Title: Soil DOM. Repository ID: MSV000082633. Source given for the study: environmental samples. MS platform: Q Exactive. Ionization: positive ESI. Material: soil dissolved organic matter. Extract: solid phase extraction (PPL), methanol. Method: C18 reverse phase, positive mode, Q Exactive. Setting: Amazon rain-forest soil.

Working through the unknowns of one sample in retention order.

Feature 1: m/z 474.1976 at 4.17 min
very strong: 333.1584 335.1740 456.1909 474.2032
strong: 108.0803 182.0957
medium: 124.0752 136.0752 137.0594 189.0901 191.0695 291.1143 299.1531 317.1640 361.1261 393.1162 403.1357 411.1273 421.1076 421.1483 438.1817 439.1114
By mass alone: 137.0594 C8H9O2+, 136.0752 C8H10NO+, 124.0752 C7H10NO+, 108.0803 C7H10N+. No formula scored well. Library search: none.

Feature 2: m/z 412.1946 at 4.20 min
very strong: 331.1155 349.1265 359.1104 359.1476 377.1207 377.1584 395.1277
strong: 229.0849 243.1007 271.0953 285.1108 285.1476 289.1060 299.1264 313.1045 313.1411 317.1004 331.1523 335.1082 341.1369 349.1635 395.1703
Likely formula C20H26O8 ([M+NH4]+, ion C20H30NO8+).
Peaks: 285.1108 C17H17O4+; 285.1476 C18H21O3+; 299.1264 C18H19O4+; 313.1411 C19H21O4+ (CH9NO4 lost); 317.1004 C17H17O6+ (C3H13NO2 lost); 331.1155 C18H19O6+ (C2H11NO2 lost); 331.1523 C19H23O5+ (CH7NO3 lost); 341.1369 C20H21O5+ (H9NO3 lost); 349.1265 C18H21O7+ (C2H9NO lost); 349.1635 C19H25O6+ (CH5NO2 lost); 359.1476 C20H23O6+ (2 H2O + NH3 lost); 377.1584 C20H25O7+ (H2O + NH3 lost)

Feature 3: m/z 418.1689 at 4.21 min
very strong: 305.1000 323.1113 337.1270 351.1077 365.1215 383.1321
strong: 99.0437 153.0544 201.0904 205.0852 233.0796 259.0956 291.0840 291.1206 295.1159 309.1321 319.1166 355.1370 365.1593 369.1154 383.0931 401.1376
Likely formula C18H24O10 ([M+NH4]+, ion C18H28NO10+).
Peaks: 99.0437 C5H7O2+; 153.0544 C8H9O3+; 201.0904 C13H13O2+; 205.0852 C12H13O3+; 259.0956 C15H15O4+; 291.1206 C16H19O5+; 295.1159 C15H19O6+; 305.1000 C16H17O6+; 309.1321 C16H21O6+; 319.1166 C17H19O6+ (CH9NO4 lost); 323.1113 C16H19O7+ (C2H9NO3 lost); 337.1270 C17H21O7+ (CH7NO3 lost); 355.1370 C17H23O8+ (CH5NO2 lost); 365.1215 C18H21O8+ (2 H2O + NH3 lost); 369.1154 C17H21O9+ (CH7NO lost); 383.1321 C18H23O9+ (H2O + NH3 lost)

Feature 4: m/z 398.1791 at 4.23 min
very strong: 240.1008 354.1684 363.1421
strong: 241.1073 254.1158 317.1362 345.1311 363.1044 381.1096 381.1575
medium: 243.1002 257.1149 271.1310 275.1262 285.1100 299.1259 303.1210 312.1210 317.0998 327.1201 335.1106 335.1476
Ion formula C19H28NO8+; adduct and structure open.

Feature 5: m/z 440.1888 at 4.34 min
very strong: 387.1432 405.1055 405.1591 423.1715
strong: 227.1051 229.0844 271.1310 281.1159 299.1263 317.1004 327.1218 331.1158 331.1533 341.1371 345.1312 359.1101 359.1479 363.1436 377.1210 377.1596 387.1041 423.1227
Likely formula C21H26O9 ([M+NH4]+, ion C21H30NO9+).
Peaks: 227.1051 C15H15O2+; 229.0844 C14H13O3+; 271.1310 C17H19O3+; 281.1159 C18H17O3+; 299.1263 C18H19O4+; 327.1218 C19H19O5+; 331.1158 C18H19O6+; 331.1533 C19H23O5+; 341.1371 C20H21O5+ (CH9NO4 lost); 345.1312 C19H21O6+ (C2H9NO3 lost); 359.1101 C19H19O7+ (C2H11NO2 lost); 359.1479 C20H23O6+ (CH7NO3 lost); 377.1210 C19H21O8+ (C2H9NO lost); 387.1432 C21H23O7+ (2 H2O + NH3 lost)

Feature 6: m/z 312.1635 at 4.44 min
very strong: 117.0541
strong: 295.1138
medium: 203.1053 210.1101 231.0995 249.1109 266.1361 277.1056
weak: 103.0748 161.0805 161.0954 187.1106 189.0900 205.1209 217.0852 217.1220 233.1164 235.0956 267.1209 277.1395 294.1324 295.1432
Likely formula C12H22O8 ([M+NH4]+, ion C12H26NO8+).
Peaks: 117.0541 C5H9O3+
Candidates for C12H22O8 [M+NH4]+, with the chance of each: COC(=O)COCCOCCOCCOCC(=O)OC 0.16; O=C(O)CCOCCOCCOCCOCCC(=O)O 0.06; not listed 0.78

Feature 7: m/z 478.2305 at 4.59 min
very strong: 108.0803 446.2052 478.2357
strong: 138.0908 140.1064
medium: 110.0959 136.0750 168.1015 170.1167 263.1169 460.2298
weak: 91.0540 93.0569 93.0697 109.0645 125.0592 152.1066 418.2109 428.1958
Precursor loses CH4O to 446.2052. By mass alone: 170.1167 C9H16NO2+, 168.1015 C9H14NO2+, 140.1064 C8H14NO+, 138.0908 C8H12NO+, 136.0750 C8H10NO+, 110.0959 C7H12N+, 108.0803 C7H10N+. No formula scored well. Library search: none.

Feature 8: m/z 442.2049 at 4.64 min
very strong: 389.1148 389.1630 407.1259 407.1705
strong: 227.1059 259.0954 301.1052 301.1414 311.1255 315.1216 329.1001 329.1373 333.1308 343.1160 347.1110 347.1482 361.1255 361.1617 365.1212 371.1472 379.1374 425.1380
Likely formula C21H28O9 ([M+NH4]+, ion C21H32NO9+).
Peaks: 227.1059 C15H15O2+; 301.1414 C18H21O4+; 315.1216 C18H19O5+; 329.1001 C18H17O6+; 329.1373 C19H21O5+; 343.1160 C19H19O6+ (C2H13NO3 lost); 347.1110 C18H19O7+ (C3H13NO2 lost); 347.1482 C19H23O6+ (C2H9NO3 lost); 361.1255 C19H21O7+ (C2H11NO2 lost); 365.1212 C18H21O8+ (C3H11NO lost); 371.1472 C21H23O6+ (H9NO3 lost); 379.1374 C19H23O8+ (C2H9NO lost)

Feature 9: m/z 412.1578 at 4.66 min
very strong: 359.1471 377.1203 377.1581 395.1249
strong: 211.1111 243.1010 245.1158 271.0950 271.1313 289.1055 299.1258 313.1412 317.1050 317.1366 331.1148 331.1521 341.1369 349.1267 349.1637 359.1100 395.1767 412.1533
Likely formula C19H22O9 ([M+NH4]+, ion C19H26NO9+).
Peaks: 211.1111 C15H15O+; 243.1010 C15H15O3+; 245.1158 C15H17O3+; 271.0950 C16H15O4+; 271.1313 C17H19O3+; 289.1055 C16H17O5+; 299.1258 C18H19O4+; 317.1366 C18H21O5+ (CH5NO4 lost); 349.1267 C18H21O7+ (CH5NO2 lost); 359.1100 C19H19O7+ (2 H2O + NH3 lost)

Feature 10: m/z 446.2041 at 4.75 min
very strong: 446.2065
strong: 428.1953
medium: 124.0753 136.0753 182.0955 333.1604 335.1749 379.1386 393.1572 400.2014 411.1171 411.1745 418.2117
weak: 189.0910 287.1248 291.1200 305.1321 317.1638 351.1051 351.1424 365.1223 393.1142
Ion formula C26H28N3O4+; adduct and structure open. This scan alone may not settle the call.
Peaks: 124.0753 C7H10NO+; 136.0753 C8H10NO+; 182.0955 C13H12N+; 189.0910 C12H13O2+; 287.1248 C15H17N3O3+•; 291.1200 C14H17N3O4+•; 305.1321 C24H17+; 317.1638 C21H21N2O+; 335.1749 C21H23N2O2+; 393.1572 C26H21N2O2+ (2 H2O + NH3 lost); 400.2014 C25H26N3O2+ (CH2O2 lost); 418.2117 C25H28N3O3+ (CO lost); 428.1953 C26H26N3O3+ (H2O lost); 446.2065 C26H28N3O4+ (precursor)

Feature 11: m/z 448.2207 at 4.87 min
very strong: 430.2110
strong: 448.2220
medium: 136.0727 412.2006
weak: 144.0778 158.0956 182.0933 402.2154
Likely formula C26H29N3O4 ([M+H]+, ion C26H30N3O4+).
Peaks: 412.2006 C26H26N3O2+ (2 H2O lost); 430.2110 C26H28N3O3+ (H2O lost); 448.2220 C26H30N3O4+ (precursor)

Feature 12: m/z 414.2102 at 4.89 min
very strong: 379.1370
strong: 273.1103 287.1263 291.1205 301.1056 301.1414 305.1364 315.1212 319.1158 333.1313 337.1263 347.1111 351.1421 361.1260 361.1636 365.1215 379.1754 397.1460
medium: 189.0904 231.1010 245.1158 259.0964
Likely formula C20H28O8 ([M+NH4]+, ion C20H32NO8+).
Peaks: 189.0904 C12H13O2+; 287.1263 C17H19O4+; 301.1056 C17H17O5+; 301.1414 C18H21O4+; 305.1364 C17H21O5+; 315.1212 C18H19O5+ (C2H13NO3 lost); 319.1158 C17H19O6+ (C3H13NO2 lost); 333.1313 C18H21O6+ (C2H11NO2 lost); 337.1263 C17H21O7+ (C3H11NO lost); 351.1421 C18H23O7+ (C2H9NO lost); 361.1636 C20H25O6+ (2 H2O + NH3 lost)

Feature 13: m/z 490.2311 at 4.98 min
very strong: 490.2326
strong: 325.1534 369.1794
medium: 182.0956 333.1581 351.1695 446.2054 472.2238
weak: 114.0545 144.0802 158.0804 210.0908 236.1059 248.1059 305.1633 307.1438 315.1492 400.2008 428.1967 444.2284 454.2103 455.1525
Likely formula C28H31N3O5 ([M+H]+, ion C28H32N3O5+).
Peaks: 114.0545 C5H8NO2+; 144.0802 C10H10N+; 158.0804 C7H12NO3+; 182.0956 C13H12N+; 210.0908 C14H12NO+; 236.1059 C16H14NO+; 248.1059 C17H14NO+; 305.1633 C20H21N2O+; 325.1534 C19H21N2O3+; 333.1581 C21H21N2O2+; 351.1695 C21H23N2O3+; 369.1794 C21H25N2O4+; 400.2008 C25H26N3O2+ (C3H6O3 lost); 446.2054 C26H28N3O4+ (C2H4O lost); 454.2103 C28H28N3O3+ (2 H2O lost); 490.2326 C28H32N3O5+ (precursor)

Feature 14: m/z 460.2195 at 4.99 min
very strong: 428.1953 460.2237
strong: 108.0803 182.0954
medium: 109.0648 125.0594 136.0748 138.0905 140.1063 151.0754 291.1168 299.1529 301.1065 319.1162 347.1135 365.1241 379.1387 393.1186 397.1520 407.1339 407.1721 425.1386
Best ion formula, uncertain: C27H30N3O4+. This scan alone may not settle the call.
Peaks: 108.0803 C7H10N+; 109.0648 C7H9O+; 125.0594 C7H9O2+; 136.0748 C8H10NO+; 138.0905 C8H12NO+; 140.1063 C8H14NO+; 151.0754 C9H11O2+; 182.0954 C13H12N+; 299.1529 C21H19N2+; 347.1135 C21H17NO4+•; 397.1520 C25H21N2O3+ (C2H9NO lost); 428.1953 C26H26N3O3+ (CH4O lost); 460.2237 C27H30N3O4+ (precursor)

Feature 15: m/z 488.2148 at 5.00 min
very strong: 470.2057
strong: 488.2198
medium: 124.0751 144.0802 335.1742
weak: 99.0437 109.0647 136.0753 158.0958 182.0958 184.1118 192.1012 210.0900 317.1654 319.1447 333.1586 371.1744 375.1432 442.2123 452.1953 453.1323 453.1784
Likely formula C28H29N3O5 ([M+H]+, ion C28H30N3O5+).
Peaks: 124.0751 C7H10NO+; 144.0802 C10H10N+; 182.0958 C13H12N+; 335.1742 C21H23N2O2+; 470.2057 C28H28N3O4+ (H2O lost); 488.2198 C28H30N3O5+ (precursor)

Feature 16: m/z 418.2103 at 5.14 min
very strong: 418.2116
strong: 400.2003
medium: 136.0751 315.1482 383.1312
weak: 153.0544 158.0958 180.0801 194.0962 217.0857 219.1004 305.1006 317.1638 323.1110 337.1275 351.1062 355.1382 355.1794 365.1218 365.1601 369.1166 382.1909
Best ion formula, uncertain: C25H28N3O3+.
Peaks: 136.0751 C8H10NO+; 153.0544 C8H9O3+; 158.0958 C11H12N+; 180.0801 C13H10N+; 194.0962 C14H12N+; 217.0857 C13H13O3+; 219.1004 C13H15O3+; 315.1482 C21H19N2O+; 317.1638 C21H21N2O+; 355.1794 C24H23N2O+ (CH5NO2 lost); 382.1909 C25H24N3O+ (2 H2O lost); 400.2003 C25H26N3O2+ (H2O lost); 418.2116 C25H28N3O3+ (precursor)

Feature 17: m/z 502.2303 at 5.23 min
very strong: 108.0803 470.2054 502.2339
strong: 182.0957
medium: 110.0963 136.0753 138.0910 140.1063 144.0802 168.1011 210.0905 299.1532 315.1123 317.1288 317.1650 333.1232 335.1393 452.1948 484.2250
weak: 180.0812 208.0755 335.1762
Precursor loses CH4O to 470.2054. By mass alone: 144.0802 C10H10N+, 140.1063 C8H14NO+, 138.0910 C8H12NO+, 136.0753 C8H10NO+, 110.0963 C7H12N+, 108.0803 C7H10N+. No formula scored well. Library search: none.

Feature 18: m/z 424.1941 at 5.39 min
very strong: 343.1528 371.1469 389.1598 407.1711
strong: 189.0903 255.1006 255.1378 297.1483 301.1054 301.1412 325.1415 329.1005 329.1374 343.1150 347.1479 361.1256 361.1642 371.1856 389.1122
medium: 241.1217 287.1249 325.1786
Likely formula C21H26O8 ([M+NH4]+, ion C21H30NO8+).
Peaks: 189.0903 C12H13O2+; 241.1217 C16H17O2+; 255.1378 C17H19O2+; 301.1412 C18H21O4+; 325.1415 C20H21O4+ (CH9NO4 lost); 329.1005 C18H17O6+ (C3H13NO2 lost); 329.1374 C19H21O5+ (C2H9NO3 lost); 343.1528 C20H23O5+ (CH7NO3 lost); 347.1479 C19H23O6+ (C2H7NO2 lost); 361.1256 C19H21O7+ (C2H9NO lost); 371.1469 C21H23O6+ (2 H2O + NH3 lost)

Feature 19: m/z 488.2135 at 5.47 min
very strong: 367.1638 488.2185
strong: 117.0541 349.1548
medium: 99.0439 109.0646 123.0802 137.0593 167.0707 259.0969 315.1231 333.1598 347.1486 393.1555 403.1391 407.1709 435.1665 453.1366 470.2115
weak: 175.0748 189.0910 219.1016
By mass alone: 137.0593 C8H9O2+, 123.0802 C8H11O+, 117.0541 C5H9O3+, 109.0646 C7H9O+, 99.0439 C5H7O2+. No formula scored well. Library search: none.

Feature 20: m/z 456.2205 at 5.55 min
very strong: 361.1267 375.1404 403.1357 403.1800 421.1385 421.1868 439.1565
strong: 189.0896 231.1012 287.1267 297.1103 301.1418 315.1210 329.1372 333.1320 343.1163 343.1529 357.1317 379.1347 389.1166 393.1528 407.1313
Likely formula C22H30O9 ([M+NH4]+, ion C22H34NO9+).

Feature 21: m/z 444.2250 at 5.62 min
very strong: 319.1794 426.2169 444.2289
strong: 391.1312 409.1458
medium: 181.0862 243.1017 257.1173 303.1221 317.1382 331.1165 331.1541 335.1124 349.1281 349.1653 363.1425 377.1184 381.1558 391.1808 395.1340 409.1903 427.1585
Ion formula C27H30N3O3+; adduct and structure open. This scan alone may not settle the call.

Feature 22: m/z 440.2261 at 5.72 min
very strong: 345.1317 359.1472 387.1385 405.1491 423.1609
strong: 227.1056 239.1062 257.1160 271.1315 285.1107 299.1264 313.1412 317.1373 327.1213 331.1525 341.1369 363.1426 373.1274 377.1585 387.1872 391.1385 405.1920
Ion formula C22H34NO8+; adduct and structure open.
Peaks: 227.1056 C15H15O2+; 239.1062 C16H15O2+; 313.1412 C19H21O4+; 327.1213 C19H19O5+; 331.1525 C19H23O5+; 341.1369 C20H21O5+ (C2H13NO3 lost); 345.1317 C19H21O6+ (C3H13NO2 lost); 359.1472 C20H23O6+ (C2H11NO2 lost); 363.1426 C19H23O7+ (C3H11NO lost); 377.1585 C20H25O7+ (C2H9NO lost); 387.1872 C18H29NO8+•
